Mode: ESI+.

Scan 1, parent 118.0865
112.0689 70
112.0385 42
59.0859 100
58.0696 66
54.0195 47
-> Ion formula C5H12NO2+; adduct and structure open. Some main peaks are unassigned, so the spectrum may be mixed. RT = 0.1 min

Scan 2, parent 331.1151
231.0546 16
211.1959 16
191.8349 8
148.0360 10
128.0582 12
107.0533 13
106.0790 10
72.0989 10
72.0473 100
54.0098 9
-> Best ion formula, uncertain: C16H20NaO6+. This ion alone may not settle the call. Some main peaks are unassigned, so the spectrum may be mixed. RT = 0.6 min

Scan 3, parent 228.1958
168.0594 20
95.0859 73 C7H11+
95.0494 20 C6H7O+
79.0541 34 C6H7+
69.0678 21
67.0559 100
65.0392 27 C5H5+
55.0537 58 C4H7+
43.0543 46 C3H7+
41.0386 78 C3H5+
-> Ion formula C13H26NO2+; adduct and structure open. Estimated probability 0.99. RT = 0.7 min

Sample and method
Source: Rattus norvegicus
This injection: group: pooled sample per diet group; method: lipidomics CSH MS/MS positive; material: plasma; treatment: whole grain + resistant starch
Title: Metabolomics Workbench ST000343 - GNPS - Modification of metabolites by gut microbiota in response to diet
